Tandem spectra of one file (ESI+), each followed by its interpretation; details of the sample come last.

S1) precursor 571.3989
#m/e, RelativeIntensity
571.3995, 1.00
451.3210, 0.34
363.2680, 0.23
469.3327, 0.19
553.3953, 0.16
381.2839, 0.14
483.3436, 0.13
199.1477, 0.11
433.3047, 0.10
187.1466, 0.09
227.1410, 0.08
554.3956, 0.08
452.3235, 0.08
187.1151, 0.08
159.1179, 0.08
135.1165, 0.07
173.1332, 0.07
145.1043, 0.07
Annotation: Tentative composition C35H55O6+. This scan alone may not settle the call. Confidence 0.82. tR 436 s.
Fragment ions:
m/z 135.1165 C10H15+
m/z 159.1179 C12H15+
m/z 173.1332 C13H17+
m/z 187.1466 C14H19+
m/z 199.1477 C15H19+
m/z 227.1410 C16H19O+
m/z 363.2680 C26H35O+
m/z 451.3210 C30H43O3+
m/z 469.3327 C30H45O4+
m/z 483.3436 C31H47O4+ (C4H8O2 lost)
m/z 571.3995 C35H55O6+ precursor

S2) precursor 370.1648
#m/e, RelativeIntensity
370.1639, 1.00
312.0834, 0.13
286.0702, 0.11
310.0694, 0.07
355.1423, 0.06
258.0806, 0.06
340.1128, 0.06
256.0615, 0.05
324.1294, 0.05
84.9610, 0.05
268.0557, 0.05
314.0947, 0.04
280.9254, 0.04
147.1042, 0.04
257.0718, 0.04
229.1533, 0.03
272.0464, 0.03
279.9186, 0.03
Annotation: Ion formula C21H24NO5+; adduct and structure open. This scan alone may not settle the call. tR 438 s.

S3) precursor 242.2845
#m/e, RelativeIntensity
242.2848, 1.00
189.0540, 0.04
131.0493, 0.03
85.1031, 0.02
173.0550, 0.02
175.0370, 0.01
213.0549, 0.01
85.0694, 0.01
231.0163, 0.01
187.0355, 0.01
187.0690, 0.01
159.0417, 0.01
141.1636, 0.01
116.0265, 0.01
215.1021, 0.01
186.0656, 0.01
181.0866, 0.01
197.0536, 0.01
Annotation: Tentative composition C16H36N+. tR 439 s.

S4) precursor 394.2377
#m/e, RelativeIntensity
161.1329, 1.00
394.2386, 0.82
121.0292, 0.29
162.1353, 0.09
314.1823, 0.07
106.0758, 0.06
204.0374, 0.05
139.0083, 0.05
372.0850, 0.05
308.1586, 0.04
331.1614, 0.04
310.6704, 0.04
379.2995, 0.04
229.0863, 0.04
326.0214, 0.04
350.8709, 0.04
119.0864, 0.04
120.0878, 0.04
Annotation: Tentative composition C25H32NO3+. Confidence 0.60. tR 442 s.
Fragment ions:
m/z 121.0292 C7H5O2+
m/z 161.1329 C12H17+
m/z 229.0863 C14H13O3+
m/z 394.2386 C25H32NO3+ precursor

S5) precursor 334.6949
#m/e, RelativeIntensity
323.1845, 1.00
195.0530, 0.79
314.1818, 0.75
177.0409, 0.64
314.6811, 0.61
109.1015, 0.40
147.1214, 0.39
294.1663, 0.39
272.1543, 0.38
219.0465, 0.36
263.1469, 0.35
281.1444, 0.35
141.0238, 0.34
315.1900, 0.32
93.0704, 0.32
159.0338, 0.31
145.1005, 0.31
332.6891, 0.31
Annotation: Low-mass fragments fit 109.1015 C8H13+, 93.0704 C7H9+. No formula scored well. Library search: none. tR 442 s.

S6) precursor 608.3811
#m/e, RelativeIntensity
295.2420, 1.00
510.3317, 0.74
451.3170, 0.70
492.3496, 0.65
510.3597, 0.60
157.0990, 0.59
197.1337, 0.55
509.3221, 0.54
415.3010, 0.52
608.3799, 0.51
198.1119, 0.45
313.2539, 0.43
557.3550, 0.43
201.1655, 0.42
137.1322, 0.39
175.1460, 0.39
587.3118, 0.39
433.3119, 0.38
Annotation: Low-mass fragments fit 137.1322 C10H17+. No formula scored well. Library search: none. tR 443 s.

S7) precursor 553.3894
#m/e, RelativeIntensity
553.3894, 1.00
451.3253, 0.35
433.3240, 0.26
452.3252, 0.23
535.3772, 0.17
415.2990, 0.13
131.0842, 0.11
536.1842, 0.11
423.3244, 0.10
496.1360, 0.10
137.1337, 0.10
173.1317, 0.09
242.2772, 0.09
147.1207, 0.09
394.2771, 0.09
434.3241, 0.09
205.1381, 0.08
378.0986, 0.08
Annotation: Tentative composition C35H53O5+. This scan alone may not settle the call. tR 444 s.

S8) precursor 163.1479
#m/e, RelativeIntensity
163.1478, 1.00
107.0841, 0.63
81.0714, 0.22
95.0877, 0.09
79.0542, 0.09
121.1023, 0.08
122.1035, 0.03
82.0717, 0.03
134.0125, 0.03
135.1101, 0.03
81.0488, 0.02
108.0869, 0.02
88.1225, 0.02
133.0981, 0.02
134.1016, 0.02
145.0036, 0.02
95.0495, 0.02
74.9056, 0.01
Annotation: Ion formula C12H19+; adduct and structure open. This scan alone may not settle the call. Confidence 0.98. tR 446 s.
Fragment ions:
m/z 79.0542 C6H7+ (C6H12 lost)
m/z 107.0841 C8H11+ (C4H8 lost)
m/z 121.1023 C9H13+ (C3H6 lost)
m/z 163.1478 C12H19+ precursor

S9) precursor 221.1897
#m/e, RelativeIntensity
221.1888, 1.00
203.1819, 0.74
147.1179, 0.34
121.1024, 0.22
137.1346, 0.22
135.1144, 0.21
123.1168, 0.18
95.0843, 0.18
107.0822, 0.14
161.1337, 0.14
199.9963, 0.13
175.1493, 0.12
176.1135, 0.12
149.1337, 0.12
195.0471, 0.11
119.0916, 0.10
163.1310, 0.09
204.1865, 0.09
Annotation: Ion formula C15H25O+; adduct and structure open. tR 446 s.

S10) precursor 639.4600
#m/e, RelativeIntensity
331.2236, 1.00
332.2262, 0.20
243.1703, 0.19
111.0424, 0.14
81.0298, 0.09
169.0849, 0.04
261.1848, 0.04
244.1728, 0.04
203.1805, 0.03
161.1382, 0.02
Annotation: Tentative composition C38H64NaO6+. Confidence 0.51. tR 446 s.
Fragment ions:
m/z 81.0298 C3H6NaO+
m/z 169.0849 C9H13O3+
m/z 243.1703 C15H24NaO+

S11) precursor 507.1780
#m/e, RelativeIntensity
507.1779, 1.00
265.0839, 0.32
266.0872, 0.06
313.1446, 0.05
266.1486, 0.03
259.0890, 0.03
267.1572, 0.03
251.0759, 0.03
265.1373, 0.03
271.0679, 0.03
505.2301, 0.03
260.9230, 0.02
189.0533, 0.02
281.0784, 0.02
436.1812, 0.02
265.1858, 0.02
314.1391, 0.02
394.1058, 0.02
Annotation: Tentative composition C30H28NaO6+. This scan alone may not settle the call. Confidence 0.84. tR 447 s.
Fragment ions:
m/z 313.1446 C19H21O4+
m/z 507.1779 C30H28NaO6+ precursor

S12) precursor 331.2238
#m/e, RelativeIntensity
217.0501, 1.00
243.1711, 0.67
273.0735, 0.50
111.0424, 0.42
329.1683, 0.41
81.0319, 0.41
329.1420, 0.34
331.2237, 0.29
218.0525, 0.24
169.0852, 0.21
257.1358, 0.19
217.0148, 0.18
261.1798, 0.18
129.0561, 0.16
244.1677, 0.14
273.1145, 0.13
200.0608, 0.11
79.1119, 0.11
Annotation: Tentative composition C19H32NaO3+. This scan alone may not settle the call. Some main peaks are unassigned, so the spectrum may be mixed. tR 448 s.

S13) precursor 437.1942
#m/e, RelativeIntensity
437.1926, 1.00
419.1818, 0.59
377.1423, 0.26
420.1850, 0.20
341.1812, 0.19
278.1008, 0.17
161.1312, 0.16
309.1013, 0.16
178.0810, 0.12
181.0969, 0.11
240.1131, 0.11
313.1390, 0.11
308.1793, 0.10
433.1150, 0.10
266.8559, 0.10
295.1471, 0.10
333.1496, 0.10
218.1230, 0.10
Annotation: Tentative composition C24H30NaO6+. Another ion of the same compound would help confirm this. tR 449 s.

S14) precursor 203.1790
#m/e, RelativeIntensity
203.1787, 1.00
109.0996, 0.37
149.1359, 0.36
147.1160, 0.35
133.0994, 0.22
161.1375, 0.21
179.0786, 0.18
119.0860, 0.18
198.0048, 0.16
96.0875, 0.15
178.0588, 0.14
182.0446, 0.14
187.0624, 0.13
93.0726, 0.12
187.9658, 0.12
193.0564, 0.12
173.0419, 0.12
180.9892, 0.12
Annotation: Ion formula C15H23+; adduct and structure open. tR 449 s.

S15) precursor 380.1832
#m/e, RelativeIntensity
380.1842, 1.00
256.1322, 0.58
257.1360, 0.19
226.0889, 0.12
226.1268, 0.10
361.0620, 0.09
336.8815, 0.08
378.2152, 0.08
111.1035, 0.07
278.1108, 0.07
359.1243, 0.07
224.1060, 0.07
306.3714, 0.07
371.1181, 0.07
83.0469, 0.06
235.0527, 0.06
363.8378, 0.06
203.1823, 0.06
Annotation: Tentative composition C21H27NNaO4+. tR 450 s.

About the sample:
Source: Citrus sinensis
Instrument: maXis 4G
Study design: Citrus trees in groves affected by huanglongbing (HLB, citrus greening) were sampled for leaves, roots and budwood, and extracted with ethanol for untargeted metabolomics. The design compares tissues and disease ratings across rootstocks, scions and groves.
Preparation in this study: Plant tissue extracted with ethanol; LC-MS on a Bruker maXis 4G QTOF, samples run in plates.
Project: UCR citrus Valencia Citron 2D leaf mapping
